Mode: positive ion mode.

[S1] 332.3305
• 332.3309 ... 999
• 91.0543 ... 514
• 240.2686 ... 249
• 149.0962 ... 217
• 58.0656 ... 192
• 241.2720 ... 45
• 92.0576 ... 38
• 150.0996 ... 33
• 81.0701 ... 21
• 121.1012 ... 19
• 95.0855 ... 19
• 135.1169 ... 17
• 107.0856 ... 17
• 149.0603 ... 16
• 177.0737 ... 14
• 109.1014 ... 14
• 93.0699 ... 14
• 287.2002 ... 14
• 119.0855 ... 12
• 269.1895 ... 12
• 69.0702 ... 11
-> [M]+ of C23H42N; probably Benzyl-dimethyl-tetradecylammonium, CCCCCCCCCCCCCC[N+](C)(C)Cc1ccccc1 or a near isomer. Class: Benzene and substituted derivatives. (p = 0.77). Observed at 327 s.
Possible structures for C23H42N [M]+ (probability): Benzyl-dimethyl-tetradecylammonium, CCCCCCCCCCCCCC[N+](C)(C)Cc1ccccc1 77% | something else 23%
Peak assignments: m/z 332.3309 C23H42N+ (precursor) | m/z 240.2686 C16H34N+ (loss of C7H8) | m/z 91.0543 C7H7+ | m/z 81.0701 C6H9+ | m/z 58.0656 C3H8N+

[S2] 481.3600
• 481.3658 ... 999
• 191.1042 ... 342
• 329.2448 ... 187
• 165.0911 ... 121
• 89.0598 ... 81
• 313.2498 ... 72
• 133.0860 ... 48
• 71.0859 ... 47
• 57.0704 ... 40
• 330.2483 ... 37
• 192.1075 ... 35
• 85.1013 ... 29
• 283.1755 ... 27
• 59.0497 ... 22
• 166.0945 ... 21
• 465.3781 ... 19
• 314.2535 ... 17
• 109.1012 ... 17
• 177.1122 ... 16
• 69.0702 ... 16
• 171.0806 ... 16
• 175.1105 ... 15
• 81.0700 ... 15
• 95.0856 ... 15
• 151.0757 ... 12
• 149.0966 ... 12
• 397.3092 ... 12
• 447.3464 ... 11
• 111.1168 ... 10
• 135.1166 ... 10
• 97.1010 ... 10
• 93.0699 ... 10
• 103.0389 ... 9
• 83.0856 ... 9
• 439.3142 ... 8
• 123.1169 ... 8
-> By mass alone: 89.0598 C4H9O2+, 85.1013 C6H13+, 71.0859 C5H11+, 59.0497 C3H7O+, 57.0704 C4H9+. Commonly read as 89.0598 (polyethylene glycol unit), though other structures fit. Observed at 328 s.

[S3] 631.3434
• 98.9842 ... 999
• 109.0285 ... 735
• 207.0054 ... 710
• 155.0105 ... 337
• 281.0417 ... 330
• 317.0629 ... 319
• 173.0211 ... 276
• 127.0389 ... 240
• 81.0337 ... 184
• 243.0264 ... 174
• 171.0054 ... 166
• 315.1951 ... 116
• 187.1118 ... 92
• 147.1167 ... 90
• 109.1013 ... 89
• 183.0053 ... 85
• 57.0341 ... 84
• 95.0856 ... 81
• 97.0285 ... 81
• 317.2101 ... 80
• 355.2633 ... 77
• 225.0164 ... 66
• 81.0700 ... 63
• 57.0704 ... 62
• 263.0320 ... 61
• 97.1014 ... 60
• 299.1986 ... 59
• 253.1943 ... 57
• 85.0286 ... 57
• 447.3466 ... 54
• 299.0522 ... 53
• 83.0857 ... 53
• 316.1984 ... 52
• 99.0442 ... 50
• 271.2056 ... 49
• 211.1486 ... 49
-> Candidate ion formulas, none certain: C28H56O13P+ (score 0.26, explains 100%); C33H52NaO10+ (score 0.11, explains 100%). By mass alone: 147.1167 C11H15+, 109.1013 C8H13+, 97.1014 C7H13+, 95.0856 C7H11+, 85.0286 C4H5O2+, 83.0857 C6H11+, 81.0700 C6H9+, 57.0704 C4H9+, 57.0341 C3H5O+. Observed at 324 s.

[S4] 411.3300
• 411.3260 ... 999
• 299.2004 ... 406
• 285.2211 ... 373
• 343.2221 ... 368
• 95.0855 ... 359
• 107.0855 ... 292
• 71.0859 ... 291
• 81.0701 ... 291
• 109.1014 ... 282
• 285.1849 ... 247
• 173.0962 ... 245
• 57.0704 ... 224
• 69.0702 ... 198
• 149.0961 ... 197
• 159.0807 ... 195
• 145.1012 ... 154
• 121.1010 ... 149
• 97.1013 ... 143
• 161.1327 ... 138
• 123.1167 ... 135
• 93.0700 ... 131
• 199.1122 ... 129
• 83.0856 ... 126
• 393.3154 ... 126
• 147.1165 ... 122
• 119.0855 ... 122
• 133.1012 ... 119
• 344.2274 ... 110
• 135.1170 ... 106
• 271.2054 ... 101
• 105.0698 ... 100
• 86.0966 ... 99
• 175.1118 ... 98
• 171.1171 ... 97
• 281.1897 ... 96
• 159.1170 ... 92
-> By mass alone: 171.1171 C13H15+, 161.1327 C12H17+, 159.1170 C12H15+, 147.1165 C11H15+, 145.1012 C11H13+, 135.1170 C10H15+, 133.1012 C10H13+, 123.1167 C9H15+, 121.1010 C9H13+, 119.0855 C9H11+, 109.1014 C8H13+, 107.0855 C8H11+, 105.0698 C8H9+, 97.1013 C7H13+, 95.0855 C7H11+, 93.0700 C7H9+, 86.0966 C5H12N+, 83.0856 C6H11+, 81.0701 C6H9+, 71.0859 C5H11+, 69.0702 C5H9+, 57.0704 C4H9+. Commonly read as 86.0966 (leucine or isoleucine immonium), though other structures fit. Observed at 328 s.

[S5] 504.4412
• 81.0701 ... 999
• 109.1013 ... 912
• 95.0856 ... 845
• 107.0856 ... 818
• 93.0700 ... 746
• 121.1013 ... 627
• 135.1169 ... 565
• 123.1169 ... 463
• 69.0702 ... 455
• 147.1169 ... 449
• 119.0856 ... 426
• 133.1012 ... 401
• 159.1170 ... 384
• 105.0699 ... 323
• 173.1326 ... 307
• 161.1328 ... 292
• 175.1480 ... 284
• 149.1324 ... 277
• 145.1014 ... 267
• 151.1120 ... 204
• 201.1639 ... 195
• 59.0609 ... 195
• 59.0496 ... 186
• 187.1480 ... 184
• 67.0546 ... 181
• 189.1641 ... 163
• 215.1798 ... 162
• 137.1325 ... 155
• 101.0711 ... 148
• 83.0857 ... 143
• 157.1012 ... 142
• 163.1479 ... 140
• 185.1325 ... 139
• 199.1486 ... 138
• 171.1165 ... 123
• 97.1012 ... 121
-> Ion C32H58NO3+, likely [M+NH4]+ of C32H54O3; structure open. (p = 0.80). Observed at 329 s.
Peak assignments: m/z 215.1798 C16H23+ | m/z 201.1639 C15H21+ | m/z 199.1486 C15H19+ | m/z 189.1641 C14H21+ | m/z 187.1480 C14H19+ | m/z 185.1325 C14H17+ | m/z 175.1480 C13H19+ | m/z 173.1326 C13H17+ | m/z 171.1165 C13H15+ | m/z 163.1479 C12H19+ | m/z 161.1328 C12H17+ | m/z 159.1170 C12H15+ | m/z 157.1012 C12H13+ | m/z 151.1120 C10H15O+ | m/z 149.1324 C11H17+ | m/z 147.1169 C11H15+ | m/z 145.1014 C11H13+ | m/z 137.1325 C10H17+ | m/z 135.1169 C10H15+ | m/z 133.1012 C10H13+ | m/z 123.1169 C9H15+ | m/z 121.1013 C9H13+ | m/z 119.0856 C9H11+ | m/z 109.1013 C8H13+ | m/z 107.0856 C8H11+ | m/z 105.0699 C8H9+ | m/z 97.1012 C7H13+ | m/z 95.0856 C7H11+ | m/z 93.0700 C7H9+ | m/z 83.0857 C6H11+ | m/z 81.0701 C6H9+ | m/z 69.0702 C5H9+ | m/z 67.0546 C5H7+ | m/z 59.0496 C3H7O+

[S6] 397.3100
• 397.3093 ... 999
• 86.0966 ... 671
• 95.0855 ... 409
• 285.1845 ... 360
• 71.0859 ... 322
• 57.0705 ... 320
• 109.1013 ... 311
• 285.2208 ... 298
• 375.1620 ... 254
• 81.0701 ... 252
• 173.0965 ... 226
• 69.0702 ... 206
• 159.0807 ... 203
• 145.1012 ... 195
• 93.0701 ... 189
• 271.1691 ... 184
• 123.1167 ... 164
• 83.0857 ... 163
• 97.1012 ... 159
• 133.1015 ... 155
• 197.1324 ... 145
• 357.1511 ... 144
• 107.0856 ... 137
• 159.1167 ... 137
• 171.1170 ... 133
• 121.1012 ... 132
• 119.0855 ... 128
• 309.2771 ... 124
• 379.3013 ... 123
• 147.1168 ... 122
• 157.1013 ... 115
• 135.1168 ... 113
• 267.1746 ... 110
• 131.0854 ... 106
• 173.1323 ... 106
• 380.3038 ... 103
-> Neutral losses: H2O to 379.3013. By mass alone: 173.1323 C13H17+, 171.1170 C13H15+, 159.1167 C12H15+, 157.1013 C12H13+, 147.1168 C11H15+, 145.1012 C11H13+, 135.1168 C10H15+, 133.1015 C10H13+, 131.0854 C10H11+, 123.1167 C9H15+, 121.1012 C9H13+, 119.0855 C9H11+, 109.1013 C8H13+, 107.0856 C8H11+, 97.1012 C7H13+, 95.0855 C7H11+, 93.0701 C7H9+, 86.0966 C5H12N+, 83.0857 C6H11+, 81.0701 C6H9+, 71.0859 C5H11+, 69.0702 C5H9+, 57.0705 C4H9+. Commonly read as 86.0966 (leucine or isoleucine immonium), though other structures fit. Observed at 330 s.

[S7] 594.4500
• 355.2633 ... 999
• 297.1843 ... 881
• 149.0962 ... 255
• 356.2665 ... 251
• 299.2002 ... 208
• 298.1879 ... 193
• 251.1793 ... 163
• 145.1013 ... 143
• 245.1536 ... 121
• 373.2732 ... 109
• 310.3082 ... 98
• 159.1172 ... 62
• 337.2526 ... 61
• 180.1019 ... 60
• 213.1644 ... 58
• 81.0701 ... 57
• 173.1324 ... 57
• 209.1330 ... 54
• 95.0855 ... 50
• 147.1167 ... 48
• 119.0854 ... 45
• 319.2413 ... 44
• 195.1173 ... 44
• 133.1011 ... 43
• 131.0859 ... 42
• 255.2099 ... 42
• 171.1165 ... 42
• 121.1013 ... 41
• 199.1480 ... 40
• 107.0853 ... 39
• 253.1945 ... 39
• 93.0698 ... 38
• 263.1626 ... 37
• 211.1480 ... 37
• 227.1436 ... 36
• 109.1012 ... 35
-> By mass alone: 173.1324 C13H17+, 159.1172 C12H15+, 145.1013 C11H13+, 81.0701 C6H9+. Observed at 327 s.

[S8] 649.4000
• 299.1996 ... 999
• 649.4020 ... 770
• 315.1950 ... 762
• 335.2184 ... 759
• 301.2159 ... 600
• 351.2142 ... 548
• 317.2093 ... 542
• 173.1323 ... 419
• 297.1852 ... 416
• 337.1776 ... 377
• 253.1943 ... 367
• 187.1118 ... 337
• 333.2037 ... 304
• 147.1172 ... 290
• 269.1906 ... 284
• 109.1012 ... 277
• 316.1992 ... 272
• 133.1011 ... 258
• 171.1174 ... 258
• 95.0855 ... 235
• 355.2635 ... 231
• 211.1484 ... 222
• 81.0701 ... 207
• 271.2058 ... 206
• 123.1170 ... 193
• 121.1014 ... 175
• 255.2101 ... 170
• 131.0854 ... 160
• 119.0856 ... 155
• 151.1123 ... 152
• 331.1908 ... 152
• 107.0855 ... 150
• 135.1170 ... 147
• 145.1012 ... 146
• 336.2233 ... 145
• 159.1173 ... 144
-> By mass alone: 173.1323 C13H17+, 171.1174 C13H15+, 159.1173 C12H15+, 147.1172 C11H15+, 145.1012 C11H13+, 135.1170 C10H15+, 133.1011 C10H13+, 131.0854 C10H11+, 123.1170 C9H15+, 121.1014 C9H13+, 119.0856 C9H11+, 109.1012 C8H13+, 107.0855 C8H11+, 95.0855 C7H11+, 81.0701 C6H9+. Observed at 330 s.

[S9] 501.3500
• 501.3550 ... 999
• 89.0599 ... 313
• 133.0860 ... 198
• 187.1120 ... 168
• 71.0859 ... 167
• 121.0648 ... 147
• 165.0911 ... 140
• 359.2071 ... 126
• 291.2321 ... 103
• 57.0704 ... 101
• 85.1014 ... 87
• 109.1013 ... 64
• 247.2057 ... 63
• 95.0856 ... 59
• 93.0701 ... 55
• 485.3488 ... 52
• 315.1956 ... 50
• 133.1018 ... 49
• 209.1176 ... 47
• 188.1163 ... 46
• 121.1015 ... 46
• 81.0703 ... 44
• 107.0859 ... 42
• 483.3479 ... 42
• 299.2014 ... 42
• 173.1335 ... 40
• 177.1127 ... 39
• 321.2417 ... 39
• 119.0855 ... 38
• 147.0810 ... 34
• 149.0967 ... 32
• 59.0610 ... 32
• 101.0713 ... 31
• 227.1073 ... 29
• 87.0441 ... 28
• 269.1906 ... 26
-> By mass alone: 173.1335 C13H17+, 149.0967 C10H13O+, 133.1018 C10H13+, 121.1015 C9H13+, 119.0855 C9H11+, 109.1013 C8H13+, 107.0859 C8H11+, 101.0713 C4H9N2O+, 95.0856 C7H11+, 93.0701 C7H9+, 89.0599 C4H9O2+, 87.0441 C4H7O2+, 85.1014 C6H13+, 81.0703 C6H9+, 71.0859 C5H11+, 59.0610 C2H7N2+, 57.0704 C4H9+. Commonly read as 89.0599 (polyethylene glycol unit), though other structures fit. Observed at 324 s.

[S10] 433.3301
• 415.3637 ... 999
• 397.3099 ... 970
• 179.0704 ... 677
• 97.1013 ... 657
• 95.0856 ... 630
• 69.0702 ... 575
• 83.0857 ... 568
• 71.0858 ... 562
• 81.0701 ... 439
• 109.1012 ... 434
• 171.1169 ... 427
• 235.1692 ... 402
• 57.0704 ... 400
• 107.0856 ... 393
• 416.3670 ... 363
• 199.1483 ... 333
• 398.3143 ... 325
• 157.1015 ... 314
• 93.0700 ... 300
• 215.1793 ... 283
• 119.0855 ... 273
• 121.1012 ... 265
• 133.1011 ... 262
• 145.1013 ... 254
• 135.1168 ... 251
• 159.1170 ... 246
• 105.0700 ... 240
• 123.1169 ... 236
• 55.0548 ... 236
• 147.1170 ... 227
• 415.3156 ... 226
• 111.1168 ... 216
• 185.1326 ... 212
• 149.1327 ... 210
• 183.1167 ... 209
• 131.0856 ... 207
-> Composition C27H45O4+; not identified further. This scan alone may not settle the call. (p = 0.97). Observed at 326 s.
Peak assignments: m/z 397.3099 C27H41O2+ (loss of 2 H2O) | m/z 235.1692 C15H23O2+ (loss of C12H22O2) | m/z 215.1793 C16H23+ | m/z 199.1483 C15H19+ | m/z 185.1326 C14H17+ | m/z 183.1167 C14H15+ | m/z 179.0704 C10H11O3+ | m/z 171.1169 C13H15+ | m/z 159.1170 C12H15+ | m/z 157.1015 C12H13+ | m/z 149.1327 C11H17+ | m/z 147.1170 C11H15+ | m/z 145.1013 C11H13+ | m/z 135.1168 C10H15+ | m/z 133.1011 C10H13+ | m/z 131.0856 C10H11+ | m/z 123.1169 C9H15+ | m/z 121.1012 C9H13+ | m/z 119.0855 C9H11+ | m/z 111.1168 C8H15+ | m/z 109.1012 C8H13+ | m/z 107.0856 C8H11+ | m/z 105.0700 C8H9+ | m/z 97.1013 C7H13+ | m/z 95.0856 C7H11+ | m/z 93.0700 C7H9+ | m/z 83.0857 C6H11+ | m/z 81.0701 C6H9+ | m/z 71.0858 C5H11+ | m/z 69.0702 C5H9+ | m/z 57.0704 C4H9+ | m/z 55.0548 C4H7+

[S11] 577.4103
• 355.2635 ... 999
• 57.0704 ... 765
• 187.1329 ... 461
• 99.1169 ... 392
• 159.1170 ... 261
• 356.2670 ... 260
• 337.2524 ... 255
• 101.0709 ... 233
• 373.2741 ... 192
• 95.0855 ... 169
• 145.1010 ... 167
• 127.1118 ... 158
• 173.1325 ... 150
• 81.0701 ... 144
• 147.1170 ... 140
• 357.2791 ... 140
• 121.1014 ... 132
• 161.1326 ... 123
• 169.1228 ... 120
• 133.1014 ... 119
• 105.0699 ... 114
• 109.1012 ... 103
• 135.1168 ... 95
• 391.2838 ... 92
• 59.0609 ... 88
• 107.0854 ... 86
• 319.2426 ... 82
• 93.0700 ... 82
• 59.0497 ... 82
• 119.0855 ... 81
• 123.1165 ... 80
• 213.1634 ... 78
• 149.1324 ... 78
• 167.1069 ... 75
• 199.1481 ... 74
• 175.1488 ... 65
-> Best ion formula, uncertain: C34H57O7+. (p = 0.56). Observed at 326 s.
Peak assignments: m/z 391.2838 C24H39O4+ (loss of C10H18O3) | m/z 373.2741 C24H37O3+ | m/z 357.2791 C24H37O2+ | m/z 355.2635 C24H35O2+ | m/z 213.1634 C16H21+ | m/z 199.1481 C15H19+ | m/z 187.1329 C10H19O3+ | m/z 175.1488 C13H19+ | m/z 173.1325 C13H17+ | m/z 169.1228 C10H17O2+ | m/z 167.1069 C10H15O2+ | m/z 161.1326 C12H17+ | m/z 159.1170 C12H15+ | m/z 149.1324 C11H17+ | m/z 147.1170 C11H15+ | m/z 145.1010 C11H13+ | m/z 135.1168 C10H15+ | m/z 133.1014 C10H13+ | m/z 127.1118 C8H15O+ | m/z 123.1165 C9H15+ | m/z 121.1014 C9H13+ | m/z 119.0855 C9H11+ | m/z 109.1012 C8H13+ | m/z 107.0854 C8H11+ | m/z 105.0699 C8H9+ | m/z 99.1169 C7H15+ | m/z 95.0855 C7H11+ | m/z 93.0700 C7H9+ | m/z 81.0701 C6H9+ | m/z 59.0497 C3H7O+ | m/z 57.0704 C4H9+

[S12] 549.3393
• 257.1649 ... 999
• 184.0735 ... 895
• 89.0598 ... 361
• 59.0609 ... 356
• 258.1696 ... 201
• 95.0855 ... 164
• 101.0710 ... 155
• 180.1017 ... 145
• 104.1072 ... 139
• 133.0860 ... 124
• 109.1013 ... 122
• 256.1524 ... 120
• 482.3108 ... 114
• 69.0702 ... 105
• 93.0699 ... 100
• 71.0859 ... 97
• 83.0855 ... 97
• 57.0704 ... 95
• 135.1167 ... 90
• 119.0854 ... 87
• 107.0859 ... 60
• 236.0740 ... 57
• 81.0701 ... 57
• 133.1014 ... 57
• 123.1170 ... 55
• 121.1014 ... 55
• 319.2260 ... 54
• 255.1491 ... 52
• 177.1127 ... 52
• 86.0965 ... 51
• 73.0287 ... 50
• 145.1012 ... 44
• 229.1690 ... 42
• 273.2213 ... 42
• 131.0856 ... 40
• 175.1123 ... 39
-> By mass alone: 135.1167 C10H15+, 133.1014 C10H13+, 123.1170 C9H15+, 121.1014 C9H13+, 119.0854 C9H11+, 109.1013 C8H13+, 107.0859 C8H11+, 104.1072 C5H14NO+, 101.0710 C4H9N2O+, 95.0855 C7H11+, 93.0699 C7H9+, 89.0598 C4H9O2+, 86.0965 C5H12N+, 83.0855 C6H11+, 81.0701 C6H9+, 71.0859 C5H11+, 69.0702 C5H9+, 59.0609 C2H7N2+, 57.0704 C4H9+. Commonly read as 89.0598 (polyethylene glycol unit), though other structures fit. Observed at 324 s.

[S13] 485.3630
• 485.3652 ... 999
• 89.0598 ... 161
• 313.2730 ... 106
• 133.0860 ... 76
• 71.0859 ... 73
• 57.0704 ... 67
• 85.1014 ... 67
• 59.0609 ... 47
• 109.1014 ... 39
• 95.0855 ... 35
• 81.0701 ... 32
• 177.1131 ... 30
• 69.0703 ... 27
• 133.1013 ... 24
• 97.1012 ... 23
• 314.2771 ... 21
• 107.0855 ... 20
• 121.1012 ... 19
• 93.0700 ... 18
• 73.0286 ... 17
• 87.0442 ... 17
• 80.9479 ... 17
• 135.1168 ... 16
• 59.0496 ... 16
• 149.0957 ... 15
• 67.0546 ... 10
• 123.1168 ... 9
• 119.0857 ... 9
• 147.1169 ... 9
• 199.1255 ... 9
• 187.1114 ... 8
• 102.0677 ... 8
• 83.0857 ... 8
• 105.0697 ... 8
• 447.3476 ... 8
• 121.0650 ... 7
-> Best ion formula, uncertain: C31H49O4+. This scan alone may not settle the call. (p = 0.79). Observed at 324 s.
Peak assignments: m/z 485.3652 C31H49O4+ (precursor) | m/z 447.3476 C28H47O4+ (loss of C3H2) | m/z 313.2730 C19H37O3+ (loss of C12H12O) | m/z 187.1114 C13H15O+ | m/z 149.0957 C10H13O+ | m/z 147.1169 C11H15+ | m/z 135.1168 C10H15+ | m/z 133.1013 C10H13+ | m/z 123.1168 C9H15+ | m/z 121.1012 C9H13+ | m/z 121.0650 C8H9O+ | m/z 119.0857 C9H11+ | m/z 109.1014 C8H13+ | m/z 107.0855 C8H11+ | m/z 105.0697 C8H9+ | m/z 97.1012 C7H13+ | m/z 95.0855 C7H11+ | m/z 93.0700 C7H9+ | m/z 87.0442 C4H7O2+ | m/z 85.1014 C6H13+ | m/z 83.0857 C6H11+ | m/z 81.0701 C6H9+ | m/z 73.0286 C3H5O2+ | m/z 71.0859 C5H11+ | m/z 69.0703 C5H9+ | m/z 67.0546 C5H7+ | m/z 59.0496 C3H7O+ | m/z 57.0704 C4H9+

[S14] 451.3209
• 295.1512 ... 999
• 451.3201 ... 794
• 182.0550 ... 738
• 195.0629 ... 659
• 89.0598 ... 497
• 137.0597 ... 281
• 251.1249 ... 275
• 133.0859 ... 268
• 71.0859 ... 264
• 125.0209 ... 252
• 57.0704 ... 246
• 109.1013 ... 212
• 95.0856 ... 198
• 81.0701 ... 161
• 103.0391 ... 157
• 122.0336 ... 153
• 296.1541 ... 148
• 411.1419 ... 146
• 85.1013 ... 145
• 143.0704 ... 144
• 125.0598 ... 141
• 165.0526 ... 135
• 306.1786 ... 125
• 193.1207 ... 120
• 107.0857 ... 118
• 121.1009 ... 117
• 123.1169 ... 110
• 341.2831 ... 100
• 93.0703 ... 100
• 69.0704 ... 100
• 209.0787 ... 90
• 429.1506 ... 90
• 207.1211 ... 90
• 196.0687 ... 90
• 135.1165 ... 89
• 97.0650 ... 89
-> Composition C30H43O3+; not identified further. This scan alone may not settle the call. Observed at 329 s.

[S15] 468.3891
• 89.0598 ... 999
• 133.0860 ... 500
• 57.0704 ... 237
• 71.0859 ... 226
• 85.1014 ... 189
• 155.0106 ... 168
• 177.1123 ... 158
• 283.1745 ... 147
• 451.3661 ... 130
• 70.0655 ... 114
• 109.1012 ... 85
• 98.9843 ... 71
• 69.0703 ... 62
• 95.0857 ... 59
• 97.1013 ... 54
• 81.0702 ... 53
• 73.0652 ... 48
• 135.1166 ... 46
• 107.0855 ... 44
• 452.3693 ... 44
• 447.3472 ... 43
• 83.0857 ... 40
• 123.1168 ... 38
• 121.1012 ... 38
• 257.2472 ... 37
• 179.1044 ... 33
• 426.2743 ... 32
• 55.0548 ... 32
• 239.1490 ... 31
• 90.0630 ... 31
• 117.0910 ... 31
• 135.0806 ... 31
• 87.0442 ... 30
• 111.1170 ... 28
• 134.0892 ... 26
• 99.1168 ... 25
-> Tentatively Hexaethylene glycol monododecyl ether, CCCCCCCCCCCCOCCOCCOCCOCCOCCOCCO or a related isomer (C24H50O7, [M+NH4]+). Class: Organooxygen compounds. (p = 0.54). Observed at 330 s.
Possible structures for C24H50O7 [M+NH4]+ (probability): Hexaethylene glycol monododecyl ether, CCCCCCCCCCCCOCCOCCOCCOCCOCCOCCO 54% | something else 46%
Peak assignments: m/z 451.3661 C24H51O7+ (loss of NH3) | m/z 283.1745 C12H27O7+ (loss of C12H27N) | m/z 135.1166 C10H15+ | m/z 109.1012 C8H13+ | m/z 107.0855 C8H11+ | m/z 97.1013 C7H13+ | m/z 95.0857 C7H11+ | m/z 85.1014 C6H13+ | m/z 81.0702 C6H9+ | m/z 73.0652 C4H9O+ | m/z 71.0859 C5H11+ | m/z 69.0703 C5H9+ | m/z 57.0704 C4H9+

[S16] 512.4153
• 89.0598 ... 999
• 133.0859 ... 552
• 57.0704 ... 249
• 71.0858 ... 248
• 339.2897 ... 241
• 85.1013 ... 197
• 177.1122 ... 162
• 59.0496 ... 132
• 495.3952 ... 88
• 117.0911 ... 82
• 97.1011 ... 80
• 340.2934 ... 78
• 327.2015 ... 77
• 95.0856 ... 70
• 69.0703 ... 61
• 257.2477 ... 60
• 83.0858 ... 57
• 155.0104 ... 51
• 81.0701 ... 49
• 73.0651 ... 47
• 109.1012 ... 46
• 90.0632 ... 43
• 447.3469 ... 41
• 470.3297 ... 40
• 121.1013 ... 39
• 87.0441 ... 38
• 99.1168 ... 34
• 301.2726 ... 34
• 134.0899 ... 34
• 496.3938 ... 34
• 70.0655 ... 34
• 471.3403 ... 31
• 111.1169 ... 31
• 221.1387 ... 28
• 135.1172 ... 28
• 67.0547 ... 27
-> Tentatively Dodecylheptaglycol, CCCCCCCCCCCCOCCOCCOCCOCCOCCOCCOCCO or a related isomer (C26H54O8, [M+NH4]+). Class: Organooxygen compounds. (p = 0.51). Observed at 329 s.
Possible structures for C26H54O8 [M+NH4]+ (probability): Dodecylheptaglycol, CCCCCCCCCCCCOCCOCCOCCOCCOCCOCCOCCO 51% | something else 49%
Peak assignments: m/z 327.2015 C14H31O8+ (loss of C12H27N) | m/z 257.2477 C16H33O2+ | m/z 177.1122 C8H17O4+ | m/z 133.0859 C6H13O3+ | m/z 117.0911 C6H13O2+ | m/z 109.1012 C8H13+ | m/z 97.1011 C7H13+ | m/z 95.0856 C7H11+ | m/z 89.0598 C4H9O2+ | m/z 85.1013 C6H13+ | m/z 83.0858 C6H11+ | m/z 81.0701 C6H9+ | m/z 73.0651 C4H9O+ | m/z 71.0858 C5H11+ | m/z 69.0703 C5H9+ | m/z 59.0496 C3H7O+ | m/z 57.0704 C4H9+

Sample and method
Organism: Rattus norvegicus
Instrument: Q Exactive
Study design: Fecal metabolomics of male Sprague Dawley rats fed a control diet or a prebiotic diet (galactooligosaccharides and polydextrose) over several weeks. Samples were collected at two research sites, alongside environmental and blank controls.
Material: feces
Data set: ONR RatStudy
Tags: Sleep Deprivation
